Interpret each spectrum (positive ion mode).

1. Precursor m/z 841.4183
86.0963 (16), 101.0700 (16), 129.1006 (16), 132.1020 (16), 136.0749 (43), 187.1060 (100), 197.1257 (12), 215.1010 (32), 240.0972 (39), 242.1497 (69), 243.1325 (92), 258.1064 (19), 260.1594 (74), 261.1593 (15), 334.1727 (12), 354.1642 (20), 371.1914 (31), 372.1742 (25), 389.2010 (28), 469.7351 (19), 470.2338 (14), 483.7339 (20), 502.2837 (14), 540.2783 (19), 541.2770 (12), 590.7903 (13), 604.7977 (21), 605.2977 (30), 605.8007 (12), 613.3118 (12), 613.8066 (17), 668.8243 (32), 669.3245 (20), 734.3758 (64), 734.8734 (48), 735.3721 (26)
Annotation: Small ions: 86.0963 C5H12N+. Often a marker: 86.0963 (leucine or isoleucine immonium); isomers are possible. Formula: undetermined. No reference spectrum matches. RT 275 s.

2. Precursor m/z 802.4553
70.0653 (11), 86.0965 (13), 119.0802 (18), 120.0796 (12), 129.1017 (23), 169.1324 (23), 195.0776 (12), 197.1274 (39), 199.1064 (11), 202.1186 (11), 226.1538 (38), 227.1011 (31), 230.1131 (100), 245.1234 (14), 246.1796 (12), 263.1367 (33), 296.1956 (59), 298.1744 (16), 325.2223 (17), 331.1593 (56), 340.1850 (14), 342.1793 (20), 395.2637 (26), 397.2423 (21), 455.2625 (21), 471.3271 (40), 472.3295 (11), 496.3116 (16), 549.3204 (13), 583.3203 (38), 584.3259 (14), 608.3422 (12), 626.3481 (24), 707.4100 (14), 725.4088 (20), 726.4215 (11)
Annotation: Small ions: 86.0965 C5H12N+, 70.0653 C4H8N+. Formula: undetermined. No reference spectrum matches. RT 283 s.

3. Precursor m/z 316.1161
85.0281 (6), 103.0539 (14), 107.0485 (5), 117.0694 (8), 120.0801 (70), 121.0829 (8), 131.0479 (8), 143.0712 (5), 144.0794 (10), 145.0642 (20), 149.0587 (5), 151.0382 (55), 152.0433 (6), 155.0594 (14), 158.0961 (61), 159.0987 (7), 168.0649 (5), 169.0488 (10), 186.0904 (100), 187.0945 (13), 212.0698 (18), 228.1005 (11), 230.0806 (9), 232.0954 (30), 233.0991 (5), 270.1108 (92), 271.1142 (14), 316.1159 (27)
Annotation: Likely calcium adduct ion: CaC11H22N3O5+. RT 285 s.

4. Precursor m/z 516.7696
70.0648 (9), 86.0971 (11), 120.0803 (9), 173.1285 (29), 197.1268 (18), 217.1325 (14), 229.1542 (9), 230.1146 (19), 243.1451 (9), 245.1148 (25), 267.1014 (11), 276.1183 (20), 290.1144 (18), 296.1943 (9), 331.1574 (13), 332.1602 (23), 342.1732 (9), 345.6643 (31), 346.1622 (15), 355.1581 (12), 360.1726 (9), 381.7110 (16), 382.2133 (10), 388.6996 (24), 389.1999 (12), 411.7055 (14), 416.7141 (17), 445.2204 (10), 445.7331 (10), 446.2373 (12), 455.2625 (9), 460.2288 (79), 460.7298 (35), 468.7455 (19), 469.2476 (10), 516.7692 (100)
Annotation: Small ions: 120.0803 C8H10N+, 86.0971 C5H12N+, 70.0648 C4H8N+. Formula: undetermined. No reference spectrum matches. RT 278 s.

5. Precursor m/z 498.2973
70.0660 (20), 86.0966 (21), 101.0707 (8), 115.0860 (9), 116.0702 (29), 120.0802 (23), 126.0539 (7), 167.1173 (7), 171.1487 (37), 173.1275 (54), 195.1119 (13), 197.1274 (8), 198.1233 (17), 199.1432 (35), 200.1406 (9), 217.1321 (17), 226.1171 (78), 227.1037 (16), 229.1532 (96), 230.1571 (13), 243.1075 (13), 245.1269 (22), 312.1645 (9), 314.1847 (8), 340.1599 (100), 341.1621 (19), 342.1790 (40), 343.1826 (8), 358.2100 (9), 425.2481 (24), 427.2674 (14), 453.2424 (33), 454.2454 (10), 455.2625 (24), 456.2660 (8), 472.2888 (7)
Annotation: Small ions: 120.0802 C8H10N+, 116.0702 C5H10NO2+, 115.0860 C5H11N2O+, 101.0707 C4H9N2O+, 86.0966 C5H12N+, 70.0660 C4H8N+. Often a marker: 120.0802 (phenylalanine immonium), 86.0966 (leucine or isoleucine immonium), 70.0660 (proline immonium); isomers are possible. Formula: undetermined. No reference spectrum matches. RT 279 s.

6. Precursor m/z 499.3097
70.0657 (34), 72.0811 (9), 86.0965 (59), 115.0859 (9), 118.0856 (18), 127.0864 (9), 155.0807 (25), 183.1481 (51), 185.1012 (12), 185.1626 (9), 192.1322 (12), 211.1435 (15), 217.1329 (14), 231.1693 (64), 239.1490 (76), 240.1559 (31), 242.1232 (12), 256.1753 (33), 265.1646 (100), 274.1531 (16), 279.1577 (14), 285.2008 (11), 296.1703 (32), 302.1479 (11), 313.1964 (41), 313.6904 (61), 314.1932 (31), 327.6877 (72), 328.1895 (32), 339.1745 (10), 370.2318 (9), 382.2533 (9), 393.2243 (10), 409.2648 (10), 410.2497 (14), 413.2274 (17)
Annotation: Small ions: 118.0856 C5H12NO2+, 115.0859 C5H11N2O+, 86.0965 C5H12N+, 72.0811 C4H10N+, 70.0657 C4H8N+. Often a marker: 86.0965 (leucine or isoleucine immonium), 70.0657 (proline immonium); isomers are possible. Formula: undetermined. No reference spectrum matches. RT 274 s.

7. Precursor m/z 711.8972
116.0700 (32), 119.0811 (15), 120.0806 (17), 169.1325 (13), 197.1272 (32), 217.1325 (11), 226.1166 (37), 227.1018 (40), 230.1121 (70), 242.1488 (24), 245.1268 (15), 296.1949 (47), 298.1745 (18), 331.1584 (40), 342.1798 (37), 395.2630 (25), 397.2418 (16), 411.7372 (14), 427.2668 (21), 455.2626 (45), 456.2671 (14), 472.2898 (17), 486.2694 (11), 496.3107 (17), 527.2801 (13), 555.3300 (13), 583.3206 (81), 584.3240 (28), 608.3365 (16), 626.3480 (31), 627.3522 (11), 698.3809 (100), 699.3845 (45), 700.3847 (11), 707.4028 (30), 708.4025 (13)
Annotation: Small ions: 120.0806 C8H10N+, 119.0811 C4H11N2O2+, 116.0700 C5H10NO2+. Often a marker: 120.0806 (phenylalanine immonium); isomers are possible. Formula: undetermined. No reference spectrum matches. RT 283 s.

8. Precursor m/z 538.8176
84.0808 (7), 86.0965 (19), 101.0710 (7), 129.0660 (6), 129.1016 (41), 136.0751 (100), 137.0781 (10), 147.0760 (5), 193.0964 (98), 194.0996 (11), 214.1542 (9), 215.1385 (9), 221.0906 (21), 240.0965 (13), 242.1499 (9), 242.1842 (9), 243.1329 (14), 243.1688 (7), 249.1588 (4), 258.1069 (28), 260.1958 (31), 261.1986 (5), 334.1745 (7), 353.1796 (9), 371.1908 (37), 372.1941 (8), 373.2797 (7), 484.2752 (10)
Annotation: Small ions: 147.0760 C5H11N2O3+, 129.0660 C5H9N2O2+, 101.0710 C4H9N2O+, 86.0965 C5H12N+, 84.0808 C5H10N+. Often a marker: 86.0965 (leucine or isoleucine immonium); isomers are possible. Formula: undetermined. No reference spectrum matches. RT 284 s.

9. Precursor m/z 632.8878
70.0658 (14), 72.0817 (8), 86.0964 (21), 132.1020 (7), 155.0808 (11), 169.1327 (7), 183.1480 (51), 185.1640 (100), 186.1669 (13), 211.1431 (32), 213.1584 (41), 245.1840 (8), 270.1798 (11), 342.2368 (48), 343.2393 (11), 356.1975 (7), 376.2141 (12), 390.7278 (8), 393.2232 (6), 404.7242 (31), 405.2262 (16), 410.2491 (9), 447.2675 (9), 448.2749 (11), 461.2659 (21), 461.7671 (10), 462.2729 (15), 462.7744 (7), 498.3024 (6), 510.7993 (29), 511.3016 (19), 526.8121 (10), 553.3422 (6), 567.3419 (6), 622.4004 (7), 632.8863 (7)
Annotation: Small ions: 86.0964 C5H12N+, 72.0817 C4H10N+, 70.0658 C4H8N+. Often a marker: 86.0964 (leucine or isoleucine immonium); isomers are possible. Formula: undetermined. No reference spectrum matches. RT 282 s.

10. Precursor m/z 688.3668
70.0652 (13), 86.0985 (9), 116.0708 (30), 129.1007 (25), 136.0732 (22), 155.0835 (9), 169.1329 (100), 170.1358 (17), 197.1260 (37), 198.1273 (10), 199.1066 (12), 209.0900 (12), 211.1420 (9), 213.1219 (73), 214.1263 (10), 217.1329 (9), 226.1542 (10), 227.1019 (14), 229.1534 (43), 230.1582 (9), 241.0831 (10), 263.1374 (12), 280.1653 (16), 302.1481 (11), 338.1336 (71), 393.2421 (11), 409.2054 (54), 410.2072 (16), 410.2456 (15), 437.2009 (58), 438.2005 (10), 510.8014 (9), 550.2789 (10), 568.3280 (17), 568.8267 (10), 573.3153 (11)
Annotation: Small ions: 116.0708 C5H10NO2+, 70.0652 C4H8N+. Formula: undetermined. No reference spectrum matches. RT 275 s.

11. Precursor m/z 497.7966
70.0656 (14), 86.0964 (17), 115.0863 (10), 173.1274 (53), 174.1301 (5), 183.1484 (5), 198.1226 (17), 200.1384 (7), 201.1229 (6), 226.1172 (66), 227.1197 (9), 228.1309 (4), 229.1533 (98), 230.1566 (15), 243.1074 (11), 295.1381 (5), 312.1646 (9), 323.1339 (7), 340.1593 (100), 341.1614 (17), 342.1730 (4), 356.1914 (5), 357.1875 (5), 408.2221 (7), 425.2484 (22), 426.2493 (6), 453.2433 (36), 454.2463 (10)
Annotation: Small ions: 115.0863 C5H11N2O+, 86.0964 C5H12N+, 70.0656 C4H8N+. Often a marker: 86.0964 (leucine or isoleucine immonium); isomers are possible. Formula: undetermined. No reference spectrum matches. RT 277 s.

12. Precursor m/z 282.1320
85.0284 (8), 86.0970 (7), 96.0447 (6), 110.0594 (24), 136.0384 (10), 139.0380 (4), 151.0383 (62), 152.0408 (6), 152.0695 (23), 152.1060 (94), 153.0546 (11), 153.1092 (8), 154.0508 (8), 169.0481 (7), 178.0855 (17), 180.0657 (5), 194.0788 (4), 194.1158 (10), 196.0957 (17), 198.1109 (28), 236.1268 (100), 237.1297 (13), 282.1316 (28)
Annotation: Best ion formula, uncertain: C12H21NNaO5+. This ion alone may not settle the call. RT 286 s.

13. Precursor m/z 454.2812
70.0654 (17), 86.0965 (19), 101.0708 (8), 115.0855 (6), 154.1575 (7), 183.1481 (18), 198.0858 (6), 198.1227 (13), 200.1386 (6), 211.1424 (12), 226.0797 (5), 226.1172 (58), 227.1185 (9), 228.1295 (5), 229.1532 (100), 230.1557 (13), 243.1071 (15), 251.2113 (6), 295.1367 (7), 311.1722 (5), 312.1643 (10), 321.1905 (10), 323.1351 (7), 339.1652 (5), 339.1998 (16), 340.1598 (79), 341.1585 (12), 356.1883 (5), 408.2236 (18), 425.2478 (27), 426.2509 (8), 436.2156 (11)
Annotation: Small ions: 101.0708 C4H9N2O+, 86.0965 C5H12N+, 70.0654 C4H8N+. Often a marker: 86.0965 (leucine or isoleucine immonium), 70.0654 (proline immonium); isomers are possible. Formula: undetermined. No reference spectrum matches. RT 276 s.

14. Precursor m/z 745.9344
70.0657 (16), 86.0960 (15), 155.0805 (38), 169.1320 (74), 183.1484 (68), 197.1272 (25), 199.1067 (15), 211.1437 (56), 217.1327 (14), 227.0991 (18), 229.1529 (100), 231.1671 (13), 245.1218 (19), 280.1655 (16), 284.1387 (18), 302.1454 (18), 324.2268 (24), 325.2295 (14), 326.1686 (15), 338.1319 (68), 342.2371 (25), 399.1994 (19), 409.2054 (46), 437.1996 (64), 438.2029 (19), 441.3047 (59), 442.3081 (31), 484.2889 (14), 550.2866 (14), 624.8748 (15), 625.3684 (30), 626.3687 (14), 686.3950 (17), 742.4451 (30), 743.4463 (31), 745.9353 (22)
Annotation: Small ions: 86.0960 C5H12N+, 70.0657 C4H8N+. Often a marker: 70.0657 (proline immonium); isomers are possible. Formula: undetermined. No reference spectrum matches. RT 289 s.

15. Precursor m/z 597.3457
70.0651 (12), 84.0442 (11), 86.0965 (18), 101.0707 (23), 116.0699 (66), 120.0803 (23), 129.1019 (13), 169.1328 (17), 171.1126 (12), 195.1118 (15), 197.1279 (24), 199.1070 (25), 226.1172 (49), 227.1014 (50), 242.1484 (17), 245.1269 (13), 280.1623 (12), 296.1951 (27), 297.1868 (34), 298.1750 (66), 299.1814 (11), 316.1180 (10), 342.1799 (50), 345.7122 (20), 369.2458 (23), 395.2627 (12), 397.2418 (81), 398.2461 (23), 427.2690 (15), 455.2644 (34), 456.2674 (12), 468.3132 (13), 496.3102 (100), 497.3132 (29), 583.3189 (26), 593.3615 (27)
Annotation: Small ions: 120.0803 C8H10N+, 116.0699 C5H10NO2+, 101.0707 C4H9N2O+, 86.0965 C5H12N+, 84.0442 C4H6NO+, 70.0651 C4H8N+. Often a marker: 120.0803 (phenylalanine immonium), 86.0965 (leucine or isoleucine immonium); isomers are possible. Formula: undetermined. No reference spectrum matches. RT 286 s.

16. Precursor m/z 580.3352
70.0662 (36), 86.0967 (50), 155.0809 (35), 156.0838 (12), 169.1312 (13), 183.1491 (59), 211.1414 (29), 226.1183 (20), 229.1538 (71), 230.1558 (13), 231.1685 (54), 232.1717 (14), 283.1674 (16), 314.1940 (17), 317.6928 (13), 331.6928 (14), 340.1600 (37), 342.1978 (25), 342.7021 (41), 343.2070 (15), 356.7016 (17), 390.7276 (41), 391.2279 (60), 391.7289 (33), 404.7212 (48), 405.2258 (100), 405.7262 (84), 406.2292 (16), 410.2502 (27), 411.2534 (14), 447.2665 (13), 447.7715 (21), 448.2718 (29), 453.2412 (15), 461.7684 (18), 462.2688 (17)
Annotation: Small ions: 86.0967 C5H12N+, 70.0662 C4H8N+. Often a marker: 86.0967 (leucine or isoleucine immonium), 70.0662 (proline immonium); isomers are possible. Formula: undetermined. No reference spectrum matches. RT 275 s.

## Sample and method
Source given for the study: food metagenome
MS platform: maXis
Study design: A broad survey of food and beverage samples (plant, animal, fungal, complex foods and drinks) profiled by untargeted LC-MS/MS after a standard ethanol extraction. The design is a reference catalogue of many food types rather than a controlled intervention.
Method: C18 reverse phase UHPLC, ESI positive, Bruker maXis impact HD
Material: Cheese_goat_semi_hard_or_soft
Setting: solid material, frozen
Extract: ethanol-water (19:1)
Dataset: GFOP - Food - Beverage - Data set 1
Tags: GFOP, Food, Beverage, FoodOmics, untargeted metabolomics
